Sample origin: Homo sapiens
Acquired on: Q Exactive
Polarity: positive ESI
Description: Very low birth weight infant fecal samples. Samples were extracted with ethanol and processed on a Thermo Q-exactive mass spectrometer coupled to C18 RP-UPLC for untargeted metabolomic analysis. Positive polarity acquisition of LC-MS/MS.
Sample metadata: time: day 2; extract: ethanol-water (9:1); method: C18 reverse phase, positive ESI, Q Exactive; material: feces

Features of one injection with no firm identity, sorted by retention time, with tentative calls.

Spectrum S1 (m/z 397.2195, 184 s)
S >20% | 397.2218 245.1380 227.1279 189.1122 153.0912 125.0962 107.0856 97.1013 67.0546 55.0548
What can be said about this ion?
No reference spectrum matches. Formula candidates: C19H34NaO7+ 0.18. Fragments with one fitting formula: 107.0856 C8H11+, 97.1013 C7H13+, 67.0546 C5H7+, 55.0548 C4H7+.

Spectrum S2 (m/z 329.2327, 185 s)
S >20% | 293.2112 [C18H29O3+ (2 H2O lost)] 275.2006 [C18H27O2+ (3 H2O lost)] 141.0911 [C8H13O2+] 125.0962 [C8H13O+] 123.0805 [C8H11O+] 107.0857 [C8H11+] 97.0649 [C6H9O+] 95.0856 [C7H11+] 85.0286 [C4H5O2+] 81.0701 [C6H9+]
What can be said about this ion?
Likely formula C18H32O5 ([M+H]+, ion C18H33O5+). (p = 0.84)

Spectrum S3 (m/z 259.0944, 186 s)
S >20% | 259.0940 [precursor] 240.2686
M 5-20% | 99.0807 [C6H11O+] 99.0442 [C5H7O2+] 97.1014 [C7H13+] 97.0648 [C6H9O+] 95.0856 [C7H11+] 83.0857 [C6H11+] 81.0701 [C6H9+] 69.0703 [C5H9+]
What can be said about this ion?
Likely formula C13H16O4 ([M+Na]+, ion C13H16NaO4+). (p = 0.83)

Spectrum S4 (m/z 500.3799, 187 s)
S >20% | 117.0911 [C6H13O2+] 59.0497 [C3H7O+]
M 5-20% | 175.1331 [C9H19O3+] 57.0340 [C3H5O+]
W <5% | 464.2828 447.3473 233.1748 [C12H25O4+] 126.0220 115.0754
Which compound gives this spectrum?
[M+NH4]+ of C24H50O9; best candidate, uncertain: PPG (8), CC(O)COC(C)COC(C)COC(C)COC(C)COC(C)COC(C)COC(C)CO. (p = 0.58).
Structure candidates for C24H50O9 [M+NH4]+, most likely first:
- PPG (8), CC(O)COC(C)COC(C)COC(C)COC(C)COC(C)COC(C)COC(C)CO (0.58)
- CC(O)COC(C)COC(C)COC(C)COCC(C)OCC(C)OCC(C)OCC(C)O (0.08)
- none of these (0.34)

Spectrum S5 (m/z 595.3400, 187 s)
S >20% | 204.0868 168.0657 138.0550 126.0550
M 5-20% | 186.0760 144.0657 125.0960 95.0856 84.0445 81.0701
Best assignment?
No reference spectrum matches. No confident formula. Fragments with one fitting formula: 144.0657 C6H10NO3+, 95.0856 C7H11+, 84.0445 C4H6NO+, 81.0701 C6H9+. Often a marker: 84.0445 (glutamate or glutamine fragment); isomers are possible.

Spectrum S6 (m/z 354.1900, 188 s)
S >20% | 175.1116 [C12H15O+] 133.1011 [C10H13+] 125.0961 [C8H13O+] 123.0804 [C8H11O+] 107.0856 [C8H11+] 99.0440 [C5H7O2+] 95.0855 [C7H11+] 95.0491 [C6H7O+] 93.0700 [C7H9+] 81.0700 [C6H9+]
What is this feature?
Ion formula probably C18H28NO6+. A better scan would help confirm this. (p = 0.90)

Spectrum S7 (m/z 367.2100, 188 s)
S >20% | 367.2093 [precursor] 99.0441 [C5H7O2+]
M 5-20% | 349.2005 [C20H29O5+ (H2O lost)] 223.1327 [C13H19O3+] 125.0961 [C8H13O+] 123.0806 [C8H11O+] 107.0855 [C8H11+] 95.0855 [C7H11+] 93.0700 [C7H9+] 81.0700 [C6H9+]
Best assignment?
Likely formula C20H30O6 ([M+H]+, ion C20H31O6+). A better scan would help confirm this. (p = 0.76)

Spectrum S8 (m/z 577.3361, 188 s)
S >20% | 577.3367 [precursor] 227.1273 [C12H19O4+] 126.0221 125.0961 [C8H13O+] 107.0856 [C8H11+] 99.0441 [C5H7O2+] 95.0855 [C7H11+] 83.0493 [C5H7O+] 81.0701 [C6H9+] 59.0496 [C3H7O+]
What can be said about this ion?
Composition C32H49O9+; not identified further. A better scan would help confirm this. (p = 0.95)

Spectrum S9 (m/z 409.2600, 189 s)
S >20% | 409.2589 [precursor] 229.0748 125.0961 [C8H13O+] 123.0805 [C8H11O+] 109.0649 [C7H9O+] 107.0857 [C8H11+] 99.0442 [C5H7O2+] 95.0856 [C7H11+] 93.0700 [C7H9+] 85.0286 [C4H5O2+]
What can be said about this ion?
Ion formula probably C23H37O6+. This spectrum alone may not be enough to confirm it. (p = 0.60)

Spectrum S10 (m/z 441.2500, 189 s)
S >20% | 441.2470 [precursor] 127.0754 [C7H11O2+] 125.0961 [C8H13O+] 109.1012 [C8H13+] 109.0650 [C7H9O+] 107.0857 [C8H11+] 99.0441 [C5H7O2+] 95.0857 [C7H11+] 93.0700 [C7H9+] 59.0497 [C3H7O+]
What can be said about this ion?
Ion formula probably C23H37O8+. May be an in-source fragment. (p = 0.52)

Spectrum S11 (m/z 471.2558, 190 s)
S >20% | 227.1276 [C12H19O4+] 183.1018 [C10H15O3+] 181.1224 [C11H17O2+] 165.0911 [C10H13O2+] 163.1119 [C11H15O+] 125.0961 [C8H13O+] 107.0857 [C8H11+] 99.0441 [C5H7O2+] 97.1012 [C7H13+] 81.0701 [C6H9+]
Best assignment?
Ion formula probably C24H39O9+. (p = 0.88)

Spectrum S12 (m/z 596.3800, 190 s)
S >20% | 464.2831 [C22H42NO9+] 204.0867 [C8H14NO5+] 138.0550 [C7H8NO2+] 126.0550 [C6H8NO2+] 126.0222
M 5-20% | 186.0760 [C8H12NO4+] 168.0657 [C8H10NO3+] 107.0855 [C8H11+] 84.0446 [C4H6NO+] 81.0701 [C6H9+]
Identity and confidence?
Likely formula C32H53NO9 ([M+H]+, ion C32H54NO9+). Likely class: Steroids and steroid derivatives. (p = 0.77).
Structure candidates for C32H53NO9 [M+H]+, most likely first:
- CC(=O)NC1C(OC2CCC3(C)C(CCC4C3CC(O)C3(C)C(C(C)CCC(=O)O)CCC43)C2)OC(CO)C(O)C1O (0.08)
- CC(=O)NC1C(OC2CCC3(C)C(C2)CC(O)C2C3CCC3(C)C(C(C)CCC(=O)O)CCC23)OC(CO)C(O)C1O (0.06)
- CC(=O)NC1C(OC2CC3C4CCC(C(C)CCC(=O)O)C4(C)CCC3C3(C)CCC(O)CC23)OC(CO)C(O)C1O (0.04)
- CC(=O)NC1C(OC2CCC3(C)C(C2)C(O)CC2C4CCC(C(C)CCC(=O)O)C4(C)CCC23)OC(CO)C(O)C1O (0.04)
- none of these (0.78)

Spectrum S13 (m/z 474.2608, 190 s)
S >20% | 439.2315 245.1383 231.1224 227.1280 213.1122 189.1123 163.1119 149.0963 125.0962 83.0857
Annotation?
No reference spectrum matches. Formula candidates: C23H41NO7P+ 0.51; C25H36N3O6+ 0.12. If right, neutral C23H40NO7P, [M+H]+. If C23H41NO7P+: fragment formulas: 227.1280 C12H19O4+, 213.1122 C11H17O4+, 189.1123 C9H17O4+, 163.1119 C11H15O+, 149.0963 C10H13O+, 125.0962 C8H13O+, 83.0857 C6H11+.

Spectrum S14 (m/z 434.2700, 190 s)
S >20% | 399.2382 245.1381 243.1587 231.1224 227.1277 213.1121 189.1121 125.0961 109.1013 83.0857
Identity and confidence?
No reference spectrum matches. No confident formula. Fragments with one fitting formula: 109.1013 C8H13+, 83.0857 C6H11+.

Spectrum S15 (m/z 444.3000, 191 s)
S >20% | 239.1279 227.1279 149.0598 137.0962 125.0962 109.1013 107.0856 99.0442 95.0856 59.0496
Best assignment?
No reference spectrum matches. No confident formula. Fragments with one fitting formula: 109.1013 C8H13+, 107.0856 C8H11+, 95.0856 C7H11+, 59.0496 C3H7O+.
